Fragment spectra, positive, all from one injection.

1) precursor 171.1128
DOMINANT (above 40% of base peak): 72.0811 [C4H10N+ (C4H5NO2 lost)], 86.0965 [C5H12N+ (C3H3NO2 lost)] | INTERMEDIATE (10-40%): 148.9770, 143.1179 [C7H15N2O+ (CO lost)], 89.0709 [C3H9N2O+ (C5H6O lost)], 72.0447 [C3H6NO+ (C5H9NO lost)], 130.9668, 75.0556 [C2H7N2O+ (C6H8O lost)] | MINOR (below 10%): 69.0702 [C5H9+], 125.9609, 107.9503, 89.9401
ID: C8H15N2O2+; most likely C8H14N2O2 as [M+H]+. No structure assigned. Elutes at 2.1 min.
Ranked candidates for C8H14N2O2 [M+H]+: 2-methyl-5-propan-2-yl-2,5-dihydropyrazine-3,6-diol, CC1N=C(O)C(C(C)C)N=C1O (0.06); 3-(2-methylpropyl)piperazine-2,5-dione, CC(C)CC1NC(=O)CNC1=O (0.04); other (0.90)

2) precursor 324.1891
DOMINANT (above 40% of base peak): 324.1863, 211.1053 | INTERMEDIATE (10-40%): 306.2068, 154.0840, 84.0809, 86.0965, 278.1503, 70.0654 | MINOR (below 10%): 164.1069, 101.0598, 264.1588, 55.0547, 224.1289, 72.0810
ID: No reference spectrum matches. Formula: undetermined. Fragments with one fitting formula: 101.0598 C5H9O2+, 86.0965 C5H12N+, 84.0809 C5H10N+, 72.0810 C4H10N+, 70.0654 C4H8N+, 55.0547 C4H7+. Possible markers: 86.0965 (leucine or isoleucine immonium), 84.0809 (lysine or pipecolate immonium), 70.0654 (proline immonium). Elutes at 2.1 min.

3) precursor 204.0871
DOMINANT (above 40% of base peak): 126.0551 [C6H8NO2+ (C2H6O3 lost)], 138.0550 [C7H8NO2+ (CH6O3 lost)], 84.0446 [C4H6NO+] | INTERMEDIATE (10-40%): 144.0659 [C6H10NO3+ (C2H4O2 lost)], 84.0810 [C5H10N+], 158.1543, 96.0445 [C5H6NO+] | MINOR (below 10%): 86.0967 [C5H12N+], 188.0700, 98.0602 [C5H8NO+], 81.0340 [C5H5O+], 70.0656 [C4H8N+], 109.0278 [C6H5O2+ (C2H9NO3 lost)], 98.9960
ID: Likely N-acetylglucosamine, CC(=O)NC1C(O)OC(CO)C(O)C1O or a close isomer (C8H15NO6, [M+H-H2O]+). Class: Organooxygen compounds. Elutes at 2.1 min.
Ranked candidates for C8H15NO6 [M+H-H2O]+: N-acetylglucosamine, CC(=O)NC1C(O)OC(CO)C(O)C1O (0.25); N-Acetyl-D-Mannosamine, CC(=O)NC(C=O)C(O)C(O)C(O)CO (0.05); other (0.70)

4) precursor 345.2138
DOMINANT (above 40% of base peak): 86.0965 [C5H12N+], 84.0809 [C5H10N+] | INTERMEDIATE (10-40%): 72.0812 [C4H10N+], 70.0654 [C4H8N+], 142.0861 [C7H12NO2+], 129.1024 [C6H13N2O+], 200.1395 [C9H18N3O2+], 186.1238 [C8H16N3O2+], 228.1348 [C10H18N3O3+], 98.0964 [C6H12N+], 141.1026 [C7H13N2O+], 159.1122 [C7H15N2O2+] | MINOR (below 10%): 116.0708 [C5H10NO2+], 130.0858 [C6H12NO2+]
ID: Tentatively Asn-Val-Ile, CCC(C)C(NC(=O)C(NC(=O)C(N)CC(N)=O)C(C)C)C(=O)O or a related isomer (C15H28N4O5, [M+H]+). Elutes at 2.1 min.

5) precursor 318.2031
DOMINANT (above 40% of base peak): 159.1129 [C7H15N2O2+] | INTERMEDIATE (10-40%): 86.0966 [C5H12N+], 72.0812 [C4H10N+], 173.1284 [C8H17N2O2+], 277.1297, 187.1075 [C8H15N2O3+], 302.1243, 84.0810 [C5H10N+], 129.1022 [C6H13N2O+] | MINOR (below 10%): 70.0655 [C4H8N+], 110.0712 [C5H8N3+], 114.0914 [C6H12NO+], 87.0555 [C3H7N2O+], 201.1237 [C9H17N2O3+]
ID: Tentatively Ser-Val-Leu, CC(C)CC(NC(=O)C(NC(=O)C(N)CO)C(C)C)C(=O)O or a related isomer (C14H27N3O5, [M+H]+). Class: Carboxylic acids and derivatives. Elutes at 2.1 min.
Ranked candidates for C14H27N3O5 [M+H]+: Ser-Val-Ile, CCC(C)C(NC(=O)C(NC(=O)C(N)CO)C(C)C)C(=O)O (0.20); Ser-Val-Leu, CC(C)CC(NC(=O)C(NC(=O)C(N)CO)C(C)C)C(=O)O (0.15); Ser-Leu-Val, CC(C)CC(NC(=O)C(N)CO)C(=O)NC(C(=O)O)C(C)C (0.07); other (0.58)

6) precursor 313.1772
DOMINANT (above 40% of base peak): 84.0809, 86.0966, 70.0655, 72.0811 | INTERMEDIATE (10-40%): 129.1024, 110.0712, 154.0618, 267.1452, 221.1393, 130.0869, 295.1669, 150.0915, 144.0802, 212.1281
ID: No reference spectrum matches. Ranked ion formulas (unconfirmed): C16H21N6O+ (68% of fragment height). Neutral losses: H2O to 295.1669. Fragments with one fitting formula: 150.0915 C9H12NO+, 130.0869 C6H12NO2+, 129.1024 C6H13N2O+, 110.0712 C5H8N3+, 86.0966 C5H12N+, 84.0809 C5H10N+, 72.0811 C4H10N+, 70.0655 C4H8N+. Possible markers: 110.0712 (histidine immonium), 86.0966 (leucine or isoleucine immonium), 84.0809 (lysine or pipecolate immonium). Elutes at 2.1 min.

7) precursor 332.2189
DOMINANT (above 40% of base peak): 173.1286 [C8H17N2O2+] | INTERMEDIATE (10-40%): 201.1232 [C9H17N2O3+], 72.0811 [C4H10N+], 86.0965 [C5H12N+], 101.0710 [C4H9N2O+], 187.1443 [C9H19N2O2+] | MINOR (below 10%): 129.1024 [C6H13N2O+], 74.0604 [C3H8NO+], 84.0807 [C5H10N+], 128.1070 [C7H14NO+], 70.0655 [C4H8N+], 130.0867 [C6H12NO2+]
ID: C15H30N3O5+; most likely C15H29N3O5 as [M+H]+. No structure assigned. Elutes at 2.1 min.
Ranked candidates for C15H29N3O5 [M+H]+: Thr-Val-Leu, CC(C)CC(NC(=O)C(NC(=O)C(N)C(C)O)C(C)C)C(=O)O (0.20); Thr-Val-Ile, CCC(C)C(NC(=O)C(NC(=O)C(N)C(C)O)C(C)C)C(=O)O (0.14); other (0.66)

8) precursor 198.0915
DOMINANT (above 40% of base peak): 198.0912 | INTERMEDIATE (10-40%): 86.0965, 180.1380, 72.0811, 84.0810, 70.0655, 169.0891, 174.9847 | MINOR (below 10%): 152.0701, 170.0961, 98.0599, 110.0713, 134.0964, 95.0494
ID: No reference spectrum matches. Formula: undetermined. Neutral losses: CO to 170.0961. Fragments with one fitting formula: 170.0961 C12H12N+, 134.0964 C9H12N+, 72.0811 C4H10N+. Elutes at 2.1 min.

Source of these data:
Organism or sample type: Mus musculus
Instrument: Q Exactive
Preparation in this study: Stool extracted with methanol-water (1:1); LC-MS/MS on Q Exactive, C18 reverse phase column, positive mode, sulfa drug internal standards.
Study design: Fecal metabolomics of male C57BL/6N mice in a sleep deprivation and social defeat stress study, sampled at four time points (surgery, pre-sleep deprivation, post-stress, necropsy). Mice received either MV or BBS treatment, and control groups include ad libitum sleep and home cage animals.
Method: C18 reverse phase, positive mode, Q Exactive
Strain: C57BL/6N
Time: necropsy
Treatment: MV
Latitude and longitude as deposited: 42.06 N, 87.67 W
Material: stool
Sleep: sleep deprivation
Extract: methanol-water (1:1)
Data set: ONR Primary - Stool
